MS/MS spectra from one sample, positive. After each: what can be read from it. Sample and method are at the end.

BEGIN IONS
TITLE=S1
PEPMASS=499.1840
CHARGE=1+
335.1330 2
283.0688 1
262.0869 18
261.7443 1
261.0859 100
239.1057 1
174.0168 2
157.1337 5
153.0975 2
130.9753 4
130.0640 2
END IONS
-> Best ion formula, uncertain: C16H36N4NaO8S2+. Estimated probability 0.89. Eluted at 92 s. Energy setting: 37.
Peak formulas, by exact mass: 130.9753 C2H4NaO3S+

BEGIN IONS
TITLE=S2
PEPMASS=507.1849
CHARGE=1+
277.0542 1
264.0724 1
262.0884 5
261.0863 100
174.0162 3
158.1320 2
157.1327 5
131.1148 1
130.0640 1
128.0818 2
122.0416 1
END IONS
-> Fragments with one fitting formula: 157.1327 C8H17N2O+. Formula candidates: C18H33N6O7P2+ (85% of fragment height). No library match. Eluted at 89 s. Energy setting: 38.

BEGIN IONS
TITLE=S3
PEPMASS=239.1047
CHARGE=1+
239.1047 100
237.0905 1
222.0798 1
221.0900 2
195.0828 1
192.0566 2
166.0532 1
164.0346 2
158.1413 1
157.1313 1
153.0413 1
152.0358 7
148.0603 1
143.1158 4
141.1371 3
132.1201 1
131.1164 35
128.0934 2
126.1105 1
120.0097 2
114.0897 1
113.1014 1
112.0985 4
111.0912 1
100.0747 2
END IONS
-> [M+H]+ of C8H18N2O4S; probably 4-(2-Hydroxyethyl)-1-piperazineethanesulfonic acid, O=S(=O)(O)CCN1CCN(CCO)CC1 or a near isomer. Likely class: Diazinanes. Estimated probability 0.71. Eluted at 101 s. Energy setting: 17.
Peak formulas, by exact mass: 239.1047 precursor; 152.0358 C4H10NO3S+ (C4H9NO lost); 143.1158 C7H15N2O+ (CH4O3S lost); 141.1371 C8H17N2+ (H2O4S lost); 131.1164 C6H15N2O+; 120.0097 C3H6NO2S+; 100.0747 C5H10NO+
Possible structures for C8H18N2O4S [M+H]+ (probability): 4-(2-Hydroxyethyl)-1-piperazineethanesulfonic acid, O=S(=O)(O)CCN1CCN(CCO)CC1 0.40; something else 0.60

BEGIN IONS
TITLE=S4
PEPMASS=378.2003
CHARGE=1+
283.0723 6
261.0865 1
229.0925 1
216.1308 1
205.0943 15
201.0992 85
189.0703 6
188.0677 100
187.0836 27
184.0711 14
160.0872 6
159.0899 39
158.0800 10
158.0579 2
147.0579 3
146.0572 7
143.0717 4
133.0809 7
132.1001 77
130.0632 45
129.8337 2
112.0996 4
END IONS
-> Fragments with one fitting formula: 159.0899 C10H11N2+, 158.0800 C7H12NO3+. Commonly read as 159.0899 (tryptophan immonium), though other structures fit. No formula scored well. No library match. Eluted at 99 s. Energy setting: 28.

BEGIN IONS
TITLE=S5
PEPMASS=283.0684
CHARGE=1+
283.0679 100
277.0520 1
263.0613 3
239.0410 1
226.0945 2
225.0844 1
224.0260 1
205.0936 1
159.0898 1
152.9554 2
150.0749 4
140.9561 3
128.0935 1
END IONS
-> Losses from the precursor: HF to 263.0613. Fragments with one fitting formula: 150.0749 C5H12NO4+. No formula scored well. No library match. Eluted at 92 s. Energy setting: 20.

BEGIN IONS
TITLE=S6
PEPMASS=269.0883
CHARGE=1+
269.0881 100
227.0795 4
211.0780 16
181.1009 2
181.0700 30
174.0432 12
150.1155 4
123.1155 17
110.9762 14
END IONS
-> Best ion formula, uncertain: C13H14N2NaO3+. This scan alone may not settle the call. Eluted at 89 s. Energy setting: 19.

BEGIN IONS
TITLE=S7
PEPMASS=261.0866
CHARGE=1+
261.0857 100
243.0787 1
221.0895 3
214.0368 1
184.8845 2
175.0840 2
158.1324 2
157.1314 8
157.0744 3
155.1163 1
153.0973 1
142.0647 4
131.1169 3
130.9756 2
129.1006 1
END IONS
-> Likely 4-(2-Hydroxyethyl)-1-piperazineethanesulfonic acid, O=S(=O)(O)CCN1CCN(CCO)CC1 (C8H18N2O4S, [M+Na]+). Likely class: Diazinanes. Another ion of the same compound would help confirm this. Estimated probability 0.75. Eluted at 101 s. Energy setting: 18.
Peak formulas, by exact mass: 261.0857 precursor; 157.1314 C8H17N2O+; 155.1163 C8H15N2O+; 142.0647 C5H13NNaS+; 131.1169 C6H15N2O+; 130.9756 C2H4NaO3S+; 129.1006 C6H13N2O+

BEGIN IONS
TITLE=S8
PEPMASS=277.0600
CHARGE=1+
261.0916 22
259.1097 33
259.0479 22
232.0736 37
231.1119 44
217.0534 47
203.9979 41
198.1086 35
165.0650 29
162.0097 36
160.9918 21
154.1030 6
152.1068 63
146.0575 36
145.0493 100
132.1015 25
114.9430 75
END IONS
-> Losses from the precursor: H2O to 259.0479. Fragments with one fitting formula: 145.0493 C7H5N4+. No formula scored well. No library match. Eluted at 102 s. Energy setting: 19.7.

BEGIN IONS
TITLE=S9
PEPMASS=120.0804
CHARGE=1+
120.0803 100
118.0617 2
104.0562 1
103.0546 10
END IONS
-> The ion is C8H10N+. May be an in-source fragment. Eluted at 101 s. Energy setting: 7.

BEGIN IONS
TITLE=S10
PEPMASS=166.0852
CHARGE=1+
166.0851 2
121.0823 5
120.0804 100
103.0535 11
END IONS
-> C9H12NO2+; most likely C9H11NO2 as [M+H]+. No structure assigned. Estimated probability 0.78. Eluted at 92 s. Energy setting: 11.
Peak formulas, by exact mass: 166.0851 precursor; 120.0804 C8H10N+ (CH2O2 lost); 103.0535 C8H7+ (CH5NO2 lost)
Possible structures for C9H11NO2 [M+H]+ (probability): Phenylalanine, NC(Cc1ccccc1)C(=O)O 0.36; something else 0.64

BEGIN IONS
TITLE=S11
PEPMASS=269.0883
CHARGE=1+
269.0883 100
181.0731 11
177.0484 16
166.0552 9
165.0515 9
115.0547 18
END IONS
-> Best ion formula, uncertain: C13H14N2NaO3+. This scan alone may not settle the call. Eluted at 98 s. Energy setting: 19.

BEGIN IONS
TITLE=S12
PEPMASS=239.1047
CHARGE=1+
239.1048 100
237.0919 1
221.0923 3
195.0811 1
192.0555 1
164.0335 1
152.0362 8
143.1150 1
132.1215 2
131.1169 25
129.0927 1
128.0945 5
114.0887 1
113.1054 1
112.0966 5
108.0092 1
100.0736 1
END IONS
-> Likely 4-(2-Hydroxyethyl)-1-piperazineethanesulfonic acid, O=S(=O)(O)CCN1CCN(CCO)CC1 (C8H18N2O4S, [M+H]+). This scan alone may not settle the call. Estimated probability 0.79. Eluted at 92 s. Energy setting: 17.
Peak formulas, by exact mass: 239.1048 precursor; 152.0362 C4H10NO3S+ (C4H9NO lost); 131.1169 C6H15N2O+
Possible structures for C8H18N2O4S [M+H]+ (probability): 4-(2-Hydroxyethyl)-1-piperazineethanesulfonic acid, O=S(=O)(O)CCN1CCN(CCO)CC1 0.79; something else 0.21

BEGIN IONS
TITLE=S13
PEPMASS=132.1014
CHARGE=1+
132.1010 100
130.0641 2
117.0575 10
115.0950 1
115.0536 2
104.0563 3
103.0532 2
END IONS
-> The ion is C6H14NO2+. This scan alone may not settle the call. Eluted at 84 s. Energy setting: 8.1.

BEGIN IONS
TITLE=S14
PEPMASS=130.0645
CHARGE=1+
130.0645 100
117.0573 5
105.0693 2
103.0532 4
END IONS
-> C9H8N+; most likely C9H7N as [M+H]+. No structure assigned. This scan alone may not settle the call. Estimated probability 0.89. Eluted at 99 s. Energy setting: 8.
Peak formulas, by exact mass: 130.0645 precursor; 117.0573 C8H7N+•; 103.0532 C8H7+ (HCN lost)
Possible structures for C9H7N [M+H]+ (probability): Isoquinoline, c1ccc2cnccc2c1 0.11; something else 0.89

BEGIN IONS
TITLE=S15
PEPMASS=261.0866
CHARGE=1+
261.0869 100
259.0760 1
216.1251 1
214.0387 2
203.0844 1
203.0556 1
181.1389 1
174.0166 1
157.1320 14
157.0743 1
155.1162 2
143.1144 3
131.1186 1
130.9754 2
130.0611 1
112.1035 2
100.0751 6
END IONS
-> Likely 4-(2-Hydroxyethyl)-1-piperazineethanesulfonic acid, O=S(=O)(O)CCN1CCN(CCO)CC1 (C8H18N2O4S, [M+Na]+). Likely class: Diazinanes. Another ion of the same compound would help confirm this. Estimated probability 0.75. Eluted at 92 s. Energy setting: 18.
Peak formulas, by exact mass: 261.0869 precursor; 157.1320 C8H17N2O+; 155.1162 C8H15N2O+; 130.9754 C2H4NaO3S+; 100.0751 C5H10NO+

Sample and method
Species: Homo sapiens
Acquired on: Agilent 6550 QTOF
Method: RPLC positive mode
Material: follicular fluid
Run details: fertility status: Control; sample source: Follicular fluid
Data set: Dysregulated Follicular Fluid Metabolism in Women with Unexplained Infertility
